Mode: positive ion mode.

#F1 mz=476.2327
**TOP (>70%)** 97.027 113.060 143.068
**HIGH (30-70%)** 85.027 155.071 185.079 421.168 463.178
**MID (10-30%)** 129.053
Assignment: Best ion formula, uncertain: C18H38NO13+. This ion alone may not settle the call. Estimated probability 0.85. RT = 29 s.
Peak formulas, by exact mass: m/z 185.079 C9H13O4+; m/z 143.068 C7H11O3+; m/z 129.053 C6H9O3+; m/z 113.060 C6H9O2+; m/z 97.027 C5H5O2+; m/z 85.027 C4H5O2+

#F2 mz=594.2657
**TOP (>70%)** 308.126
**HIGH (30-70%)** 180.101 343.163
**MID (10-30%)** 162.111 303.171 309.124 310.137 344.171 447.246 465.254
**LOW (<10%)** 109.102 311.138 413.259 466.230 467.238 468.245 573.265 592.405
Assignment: Best ion formula, uncertain: C34H38N2NaO6+. What was isolated is the M+1 isotope of that ion. Estimated probability 0.67. RT = 333 s

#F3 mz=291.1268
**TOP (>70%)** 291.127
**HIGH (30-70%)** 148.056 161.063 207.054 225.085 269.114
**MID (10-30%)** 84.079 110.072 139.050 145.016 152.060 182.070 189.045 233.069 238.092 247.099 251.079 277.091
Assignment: Low-mass fragments fit 84.079 C5H10N+. Commonly read as 84.079 (lysine or pipecolate immonium), though other structures fit. No confident formula. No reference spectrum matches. RT = 192 s

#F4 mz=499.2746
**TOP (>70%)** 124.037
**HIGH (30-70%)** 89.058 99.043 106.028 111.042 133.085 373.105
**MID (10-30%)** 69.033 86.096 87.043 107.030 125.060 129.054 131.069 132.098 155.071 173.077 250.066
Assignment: Low-mass fragments fit 125.060 C7H9O2+, 89.058 C4H9O2+, 87.043 C4H7O2+, 86.096 C5H12N+. Commonly read as 89.058 (polyethylene glycol unit), though other structures fit. No confident formula. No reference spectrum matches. RT = 185 s

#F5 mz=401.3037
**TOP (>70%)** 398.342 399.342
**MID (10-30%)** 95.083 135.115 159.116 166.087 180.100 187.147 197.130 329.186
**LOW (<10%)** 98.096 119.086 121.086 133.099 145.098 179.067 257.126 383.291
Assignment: Best ion formula, uncertain: C26H41O3+. Some main peaks are unassigned, so the spectrum may be mixed. RT = 288 s

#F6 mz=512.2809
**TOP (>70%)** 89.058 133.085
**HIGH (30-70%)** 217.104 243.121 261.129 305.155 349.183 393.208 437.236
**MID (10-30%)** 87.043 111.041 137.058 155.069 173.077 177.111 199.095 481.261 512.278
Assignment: Low-mass fragments fit 89.058 C4H9O2+, 87.043 C4H7O2+. Commonly read as 89.058 (polyethylene glycol unit), though other structures fit. No confident formula. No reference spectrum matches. RT = 219 s

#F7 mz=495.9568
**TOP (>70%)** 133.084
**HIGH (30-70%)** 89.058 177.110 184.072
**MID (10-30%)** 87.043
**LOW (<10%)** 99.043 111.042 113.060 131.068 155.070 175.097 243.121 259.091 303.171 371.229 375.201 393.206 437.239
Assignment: Low-mass fragments fit 113.060 C6H9O2+, 89.058 C4H9O2+, 87.043 C4H7O2+. Commonly read as 89.058 (polyethylene glycol unit), though other structures fit. No confident formula. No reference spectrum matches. RT = 244 s

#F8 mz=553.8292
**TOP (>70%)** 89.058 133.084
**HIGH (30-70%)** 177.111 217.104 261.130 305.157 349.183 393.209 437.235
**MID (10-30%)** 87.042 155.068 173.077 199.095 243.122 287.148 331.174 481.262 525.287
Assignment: Low-mass fragments fit 89.058 C4H9O2+, 87.042 C4H7O2+. Commonly read as 89.058 (polyethylene glycol unit), though other structures fit. No confident formula. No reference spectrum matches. RT = 225 s

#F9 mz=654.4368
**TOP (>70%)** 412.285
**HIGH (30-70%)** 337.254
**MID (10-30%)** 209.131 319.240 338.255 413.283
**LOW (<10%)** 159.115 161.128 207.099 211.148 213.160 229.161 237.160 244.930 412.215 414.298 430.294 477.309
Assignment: Best ion formula, uncertain: C39H60NO7+. RT = 449 s

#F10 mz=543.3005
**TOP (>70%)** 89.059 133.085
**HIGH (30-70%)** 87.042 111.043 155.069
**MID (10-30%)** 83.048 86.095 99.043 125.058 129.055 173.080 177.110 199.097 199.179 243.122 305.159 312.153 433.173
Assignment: Low-mass fragments fit 89.059 C4H9O2+, 87.042 C4H7O2+, 86.095 C5H12N+. Commonly read as 89.059 (polyethylene glycol unit), 86.095 (leucine or isoleucine immonium), though other structures fit. No confident formula. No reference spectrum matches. RT = 192 s

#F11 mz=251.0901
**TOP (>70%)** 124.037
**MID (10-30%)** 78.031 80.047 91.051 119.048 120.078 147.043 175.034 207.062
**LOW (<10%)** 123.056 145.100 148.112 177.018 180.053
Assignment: Losses from the precursor: C5H8O4 to 119.048. Low-mass fragments fit 145.100 C11H13+. No confident formula. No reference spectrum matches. RT = 164 s

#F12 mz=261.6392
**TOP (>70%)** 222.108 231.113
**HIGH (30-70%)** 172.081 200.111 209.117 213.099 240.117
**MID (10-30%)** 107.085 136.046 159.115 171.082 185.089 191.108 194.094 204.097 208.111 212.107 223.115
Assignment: No confident formula. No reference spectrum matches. RT = 268 s

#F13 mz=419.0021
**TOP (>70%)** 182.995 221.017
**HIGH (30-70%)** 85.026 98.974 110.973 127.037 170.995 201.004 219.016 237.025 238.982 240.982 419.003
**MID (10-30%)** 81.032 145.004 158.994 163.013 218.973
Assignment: No confident formula. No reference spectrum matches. RT = 161 s

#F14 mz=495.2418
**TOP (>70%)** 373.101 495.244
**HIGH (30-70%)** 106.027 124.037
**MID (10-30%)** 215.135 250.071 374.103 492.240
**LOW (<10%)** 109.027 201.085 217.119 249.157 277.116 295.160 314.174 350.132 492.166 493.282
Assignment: No confident formula. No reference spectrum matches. RT = 167 s

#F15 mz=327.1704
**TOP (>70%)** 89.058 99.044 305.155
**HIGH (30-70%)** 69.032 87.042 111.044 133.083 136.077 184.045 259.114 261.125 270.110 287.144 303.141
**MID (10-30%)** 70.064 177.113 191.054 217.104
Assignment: Low-mass fragments fit 89.058 C4H9O2+, 70.064 C4H8N+. Commonly read as 89.058 (polyethylene glycol unit), 70.064 (proline immonium), though other structures fit. No confident formula. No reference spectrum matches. RT = 203 s

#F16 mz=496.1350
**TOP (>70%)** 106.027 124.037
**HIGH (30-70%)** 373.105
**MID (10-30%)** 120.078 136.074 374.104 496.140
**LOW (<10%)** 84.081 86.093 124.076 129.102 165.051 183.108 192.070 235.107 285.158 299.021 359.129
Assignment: Low-mass fragments fit 129.102 C6H13N2O+, 124.076 C7H10NO+, 84.081 C5H10N+. No confident formula. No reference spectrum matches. RT = 165 s

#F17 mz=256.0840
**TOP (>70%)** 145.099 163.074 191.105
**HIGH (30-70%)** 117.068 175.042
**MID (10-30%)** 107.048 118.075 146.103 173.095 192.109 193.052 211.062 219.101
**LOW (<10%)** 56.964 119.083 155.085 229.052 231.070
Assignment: Losses from the precursor: CH3NO to 211.062. No confident formula. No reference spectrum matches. RT = 246 s

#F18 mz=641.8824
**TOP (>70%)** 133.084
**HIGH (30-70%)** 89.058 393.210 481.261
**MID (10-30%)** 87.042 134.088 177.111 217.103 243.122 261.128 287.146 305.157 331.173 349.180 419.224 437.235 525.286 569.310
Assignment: Low-mass fragments fit 89.058 C4H9O2+, 87.042 C4H7O2+. Commonly read as 89.058 (polyethylene glycol unit), though other structures fit. No confident formula. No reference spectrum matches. RT = 236 s

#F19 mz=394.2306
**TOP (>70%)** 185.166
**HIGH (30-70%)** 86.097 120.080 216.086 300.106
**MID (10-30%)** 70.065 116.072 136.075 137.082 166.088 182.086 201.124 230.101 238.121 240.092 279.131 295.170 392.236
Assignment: Low-mass fragments fit 136.075 C8H10NO+, 120.080 C8H10N+, 86.097 C5H12N+, 70.065 C4H8N+. Commonly read as 136.075 (tyrosine immonium), 120.080 (phenylalanine immonium), 86.097 (leucine or isoleucine immonium), though other structures fit. No confident formula. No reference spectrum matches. RT = 170 s

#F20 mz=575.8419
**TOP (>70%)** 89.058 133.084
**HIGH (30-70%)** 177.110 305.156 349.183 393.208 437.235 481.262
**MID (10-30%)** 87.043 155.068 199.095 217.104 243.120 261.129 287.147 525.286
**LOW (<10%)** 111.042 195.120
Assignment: Low-mass fragments fit 89.058 C4H9O2+, 87.043 C4H7O2+. Commonly read as 89.058 (polyethylene glycol unit), though other structures fit. No confident formula. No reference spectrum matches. RT = 228 s

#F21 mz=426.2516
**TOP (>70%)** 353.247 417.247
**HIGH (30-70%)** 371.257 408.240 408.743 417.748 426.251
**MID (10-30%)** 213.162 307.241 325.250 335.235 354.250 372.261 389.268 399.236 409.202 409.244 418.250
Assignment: Losses from the precursor: H2O to 408.240, HCN to 399.236. No confident formula. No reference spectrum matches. RT = 265 s

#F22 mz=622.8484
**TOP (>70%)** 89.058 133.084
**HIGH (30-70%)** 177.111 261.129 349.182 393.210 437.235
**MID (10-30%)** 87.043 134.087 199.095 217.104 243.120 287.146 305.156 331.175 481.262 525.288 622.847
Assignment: Low-mass fragments fit 89.058 C4H9O2+, 87.043 C4H7O2+. Commonly read as 89.058 (polyethylene glycol unit), though other structures fit. No confident formula. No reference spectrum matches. RT = 231 s

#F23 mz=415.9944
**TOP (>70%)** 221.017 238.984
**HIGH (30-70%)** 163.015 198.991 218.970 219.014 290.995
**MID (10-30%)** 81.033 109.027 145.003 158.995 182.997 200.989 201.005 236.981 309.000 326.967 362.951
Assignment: No confident formula. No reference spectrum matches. RT = 160 s

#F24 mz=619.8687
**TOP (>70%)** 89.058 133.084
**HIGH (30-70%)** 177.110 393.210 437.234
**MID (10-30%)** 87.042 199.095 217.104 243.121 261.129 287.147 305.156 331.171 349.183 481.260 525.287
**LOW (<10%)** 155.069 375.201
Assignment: Low-mass fragments fit 89.058 C4H9O2+, 87.042 C4H7O2+. Commonly read as 89.058 (polyethylene glycol unit), though other structures fit. No confident formula. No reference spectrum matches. RT = 232 s

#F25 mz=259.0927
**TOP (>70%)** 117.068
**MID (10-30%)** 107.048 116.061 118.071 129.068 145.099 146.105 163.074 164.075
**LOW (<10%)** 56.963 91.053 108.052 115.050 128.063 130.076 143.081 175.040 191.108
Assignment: Best ion formula, uncertain: C13H16NaO4+. This ion alone may not settle the call. Estimated probability 0.70. RT = 245 s.
Peak formulas, by exact mass: m/z 163.074 C10H11O2+ (loss of C3H5NaO2); m/z 117.068 C9H9+; m/z 107.048 C7H7O+; m/z 91.053 C7H7+

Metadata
Species: Homo sapiens
MS platform: maXis
Preparation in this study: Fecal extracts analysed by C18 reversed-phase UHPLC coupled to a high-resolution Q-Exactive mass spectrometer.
Sample metadata: clinical group: ulcerative colitis; material: feces
Study: IBD Severity Part 2 Human Samples
